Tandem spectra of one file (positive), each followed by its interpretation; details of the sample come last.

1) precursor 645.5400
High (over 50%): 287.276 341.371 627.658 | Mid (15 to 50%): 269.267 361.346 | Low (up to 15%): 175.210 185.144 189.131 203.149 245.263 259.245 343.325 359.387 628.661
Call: The ion is C41H73O5+. A better scan would help confirm this. It comes off at 3713 s.

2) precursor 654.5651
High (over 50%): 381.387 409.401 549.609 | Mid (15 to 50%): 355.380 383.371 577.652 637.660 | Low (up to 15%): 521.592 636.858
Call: The ion is C39H76NO6+. A better scan would help confirm this. Some main peaks are unassigned, so the spectrum may be mixed. It comes off at 3770 s.

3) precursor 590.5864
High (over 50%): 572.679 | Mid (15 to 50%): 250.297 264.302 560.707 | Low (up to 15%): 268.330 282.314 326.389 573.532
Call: The ion is C39H76NO2+. A better scan would help confirm this. Some main peaks are unassigned, so the spectrum may be mixed. It comes off at 3765 s.

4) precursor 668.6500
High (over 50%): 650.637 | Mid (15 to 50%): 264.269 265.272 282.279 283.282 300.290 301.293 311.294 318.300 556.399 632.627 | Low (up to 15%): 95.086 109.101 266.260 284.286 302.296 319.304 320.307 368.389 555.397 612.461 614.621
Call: Best ion formula, uncertain: C42H86NO4+. It comes off at 3751 s.

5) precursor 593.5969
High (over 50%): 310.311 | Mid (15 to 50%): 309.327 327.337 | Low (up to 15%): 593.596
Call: [M+H]+ of C38H76N2O2; probably CCCCCCCCCCCCCCCCCC(=O)NCCNC(=O)CCCCCCCCCCCCCCCCC or a near isomer. Likely class: Fatty Acyls. Confidence 0.75. It comes off at 3747 s.
Ranked candidates for C38H76N2O2 [M+H]+: CCCCCCCCCCCCCCCCCC(=O)NCCNC(=O)CCCCCCCCCCCCCCCCC: 0.75; not listed: 0.25
Annotated peaks: 593.596: C38H77N2O2+ (precursor); 327.337: C20H43N2O+; 310.311: C20H40NO+; 309.327: C20H41N2+

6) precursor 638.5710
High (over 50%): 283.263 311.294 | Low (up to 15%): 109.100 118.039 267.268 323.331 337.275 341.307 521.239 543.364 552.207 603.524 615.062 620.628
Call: Best ion formula, uncertain: C39H76NO5+. It comes off at 3734 s.
Annotated peaks: 341.307: C21H41O3+; 337.275: C21H37O3+; 323.331: C22H43O+; 311.294: C20H39O2+; 283.263: C18H35O2+; 267.268: C18H35O+

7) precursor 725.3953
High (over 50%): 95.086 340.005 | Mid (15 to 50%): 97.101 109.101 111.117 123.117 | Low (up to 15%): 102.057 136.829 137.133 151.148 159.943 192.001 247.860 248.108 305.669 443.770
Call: By mass alone: 151.148 C11H19+, 137.133 C10H17+, 123.117 C9H15+, 111.117 C8H15+, 109.101 C8H13+, 97.101 C7H13+, 95.086 C7H11+. It comes off at 3706 s.

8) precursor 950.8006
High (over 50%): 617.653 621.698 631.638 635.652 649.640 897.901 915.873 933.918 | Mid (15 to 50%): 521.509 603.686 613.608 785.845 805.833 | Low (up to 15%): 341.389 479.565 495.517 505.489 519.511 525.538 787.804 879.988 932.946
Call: The ion is C57H108NO9+. A better scan would help confirm this. It comes off at 3777 s.

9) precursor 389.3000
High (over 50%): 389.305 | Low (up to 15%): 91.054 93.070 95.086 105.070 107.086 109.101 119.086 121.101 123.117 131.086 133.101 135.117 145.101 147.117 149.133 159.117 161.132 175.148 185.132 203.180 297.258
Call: Tentative formulas, best first: C20H41N2O5+ (97% of fragment height). By mass alone: 159.117 C12H15+, 149.133 C11H17+, 147.117 C11H15+, 145.101 C11H13+, 135.117 C10H15+, 133.101 C10H13+, 131.086 C10H11+, 123.117 C9H15+, 121.101 C9H13+, 119.086 C9H11+, 109.101 C8H13+, 107.086 C8H11+, 105.070 C8H9+, 95.086 C7H11+, 93.070 C7H9+, 91.054 C7H7+. Often a marker: 91.054 (benzyl or tropylium); isomers are possible. It comes off at 3767 s.

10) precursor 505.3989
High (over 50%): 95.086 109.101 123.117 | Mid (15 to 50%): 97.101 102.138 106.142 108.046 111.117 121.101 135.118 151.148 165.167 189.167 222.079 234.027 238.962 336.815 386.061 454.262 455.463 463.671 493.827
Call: Tentative formulas, best first: C30H53N2O4+ (55% of fragment height). By mass alone: 151.148 C11H19+, 135.118 C10H15+, 123.117 C9H15+, 121.101 C9H13+, 111.117 C8H15+, 109.101 C8H13+, 97.101 C7H13+, 95.086 C7H11+. It comes off at 3702 s.

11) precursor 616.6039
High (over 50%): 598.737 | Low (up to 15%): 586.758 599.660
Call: The ion is C41H78NO2+. A better scan would help confirm this. Some main peaks are unassigned, so the spectrum may be mixed. It comes off at 3762 s.

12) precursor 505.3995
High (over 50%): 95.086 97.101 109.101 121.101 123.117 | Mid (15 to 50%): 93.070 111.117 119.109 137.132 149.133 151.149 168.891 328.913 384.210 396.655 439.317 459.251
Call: Tentative formulas, best first: C30H53N2O4+ (72% of fragment height); C28H58O5P+ (72% of fragment height); C35H53O2+ (72% of fragment height). By mass alone: 151.149 C11H19+, 149.133 C11H17+, 137.132 C10H17+, 123.117 C9H15+, 121.101 C9H13+, 111.117 C8H15+, 109.101 C8H13+, 97.101 C7H13+, 95.086 C7H11+, 93.070 C7H9+. It comes off at 3764 s.

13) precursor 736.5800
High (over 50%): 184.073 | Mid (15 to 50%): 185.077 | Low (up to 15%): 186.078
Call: A weak lead: PC O-32:0;O, C40H82NO8P, [M+H]+. Confidence 0.83. It comes off at 3764 s.
Annotated peaks: 184.073: C5H15NO4P+

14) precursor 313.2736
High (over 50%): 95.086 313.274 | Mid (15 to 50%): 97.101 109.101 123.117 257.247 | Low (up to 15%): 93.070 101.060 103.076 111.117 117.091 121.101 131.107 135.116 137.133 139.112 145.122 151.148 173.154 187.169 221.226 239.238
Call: Probably MG 16:0, C19H38O4, as [M+H-H2O]+. Confidence 0.73. It comes off at 3774 s.
Annotated peaks: 313.274: C19H37O3+ (precursor); 257.247: C16H33O2+ loss of C3H4O; 239.238: C16H31O+ loss of C3H6O2; 137.133: C10H17+; 135.116: C10H15+; 131.107: C7H15O2+; 123.117: C9H15+; 117.091: C6H13O2+; 111.117: C8H15+; 109.101: C8H13+; 103.076: C5H11O2+; 97.101: C7H13+; 95.086: C7H11+

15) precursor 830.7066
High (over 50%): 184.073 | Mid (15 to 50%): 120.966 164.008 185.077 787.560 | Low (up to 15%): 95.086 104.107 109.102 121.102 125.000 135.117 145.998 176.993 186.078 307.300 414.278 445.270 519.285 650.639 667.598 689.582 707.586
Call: A weak lead: SM 42:2;O2, C47H93N2O6P, [M+NH4]+. Another ion of the same compound would help confirm this. Confidence 0.56. It comes off at 3734 s.
Annotated peaks: 689.582: C40H82O6P+; 307.300: C21H39O+; 95.086: C7H11+

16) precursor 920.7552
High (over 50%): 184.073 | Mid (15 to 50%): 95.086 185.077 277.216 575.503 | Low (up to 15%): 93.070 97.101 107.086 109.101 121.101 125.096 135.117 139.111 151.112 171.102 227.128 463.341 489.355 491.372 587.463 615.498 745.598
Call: By mass alone: 135.117 C10H15+, 121.101 C9H13+, 109.101 C8H13+, 107.086 C8H11+, 97.101 C7H13+, 95.086 C7H11+, 93.070 C7H9+. It comes off at 3748 s.

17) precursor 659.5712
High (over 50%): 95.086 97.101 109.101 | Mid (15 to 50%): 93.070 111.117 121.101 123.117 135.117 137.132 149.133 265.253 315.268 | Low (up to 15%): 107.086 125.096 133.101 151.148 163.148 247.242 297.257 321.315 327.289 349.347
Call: Best ion formula, uncertain: C41H75N2O4+. Confidence 0.55. It comes off at 3720 s.
Ranked candidates for C41H71NO4 [M+NH4]+: C=C(COC(=O)CCCCCCCC=CCCCCCCCC)C(C#N)OC(=O)CCCCCCCC=CCCCCCCCC: 0.32; CCCCCCCCC=CCCCCCCCC(=O)OCC(=CC#N)COC(=O)CCCCCCCC=CCCCCCCCC: 0.05; not listed: 0.63
Annotated peaks: 349.347: C24H45O+; 327.289: C20H39O3+; 321.315: C22H41O+; 315.268: C22H35O+; 297.257: C22H33+; 265.253: C18H33O+; 247.242: C18H31+; 163.148: C12H19+; 151.148: C11H19+; 149.133: C11H17+; 137.132: C10H17+; 135.117: C10H15+; 133.101: C10H13+; 125.096: C8H13O+; 123.117: C9H15+; 121.101: C9H13+; 111.117: C8H15+; 109.101: C8H13+; 107.086: C8H11+; 97.101: C7H13+; 95.086: C7H11+; 93.070: C7H9+

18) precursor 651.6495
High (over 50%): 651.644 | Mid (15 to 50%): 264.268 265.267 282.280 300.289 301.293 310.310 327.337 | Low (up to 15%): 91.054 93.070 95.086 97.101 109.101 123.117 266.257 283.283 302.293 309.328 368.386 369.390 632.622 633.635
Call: By mass alone: 109.101 C8H13+, 97.101 C7H13+, 95.086 C7H11+, 93.070 C7H9+, 91.054 C7H7+. Often a marker: 91.054 (benzyl or tropylium); isomers are possible. It comes off at 3750 s.

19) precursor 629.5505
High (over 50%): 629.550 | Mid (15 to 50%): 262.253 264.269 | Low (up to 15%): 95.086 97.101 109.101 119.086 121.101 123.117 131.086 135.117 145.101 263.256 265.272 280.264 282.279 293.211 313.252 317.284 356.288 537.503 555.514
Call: By mass alone: 145.101 C11H13+, 135.117 C10H15+, 131.086 C10H11+, 123.117 C9H15+, 121.101 C9H13+, 119.086 C9H11+, 109.101 C8H13+, 97.101 C7H13+, 95.086 C7H11+. It comes off at 3770 s.

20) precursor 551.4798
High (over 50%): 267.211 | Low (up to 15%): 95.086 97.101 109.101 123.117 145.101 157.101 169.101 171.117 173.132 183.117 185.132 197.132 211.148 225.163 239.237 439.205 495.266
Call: Best ion formula, uncertain: C38H63O2+. Confidence 0.55. It comes off at 3715 s.
Ranked candidates for C38H62O2 [M+H]+: CCCCCCCCCCCCCCCCCC(=O)OCC=C(C)C=CC=C(C)C=CC1=C(C)C=CCC1(C)C (in silico): 0.18; not listed: 0.82
Annotated peaks: 267.211: C20H27+; 211.148: C16H19+; 197.132: C15H17+; 185.132: C14H17+; 183.117: C14H15+; 123.117: C9H15+; 109.101: C8H13+; 95.086: C7H11+

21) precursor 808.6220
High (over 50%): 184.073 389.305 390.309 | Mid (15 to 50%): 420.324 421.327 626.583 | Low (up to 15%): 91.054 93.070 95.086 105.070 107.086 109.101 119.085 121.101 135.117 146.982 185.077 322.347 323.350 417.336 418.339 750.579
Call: The ion is C47H87NO7P+. Likely class: Glycerophospholipids. Confidence 0.97. It comes off at 3773 s.
Annotated peaks: 750.579: C44H81NO6P+ loss of C3H6O; 417.336: C27H45O3+; 389.305: C25H41O3+; 322.347: C22H44N+; 184.073: C5H15NO4P+; 135.117: C10H15+; 121.101: C9H13+; 119.085: C9H11+; 109.101: C8H13+; 107.086: C8H11+; 105.070: C8H9+; 95.086: C7H11+; 93.070: C7H9+; 91.054: C7H7+

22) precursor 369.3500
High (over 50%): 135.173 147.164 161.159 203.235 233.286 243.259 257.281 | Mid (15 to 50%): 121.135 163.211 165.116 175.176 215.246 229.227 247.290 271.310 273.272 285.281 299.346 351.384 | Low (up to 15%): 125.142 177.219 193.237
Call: The ion is C27H45+. A better scan would help confirm this. Some main peaks are unassigned, so the spectrum may be mixed. It comes off at 3706 s.

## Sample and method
Organism: Mus musculus; MERS coronavirus
MS platform: LTQ Orbitrap Velos
Sample metadata: treatment: icMERS-CoV MA1 infection, 5x10^4 pfu; time: day 2; strain: C57BL/6J-hDPP4; dose: 5x10^4 pfu; material: lung; method: lipidomics LC-MS/MS positive mode, LTQ Orbitrap Velos, HSS T3
Title: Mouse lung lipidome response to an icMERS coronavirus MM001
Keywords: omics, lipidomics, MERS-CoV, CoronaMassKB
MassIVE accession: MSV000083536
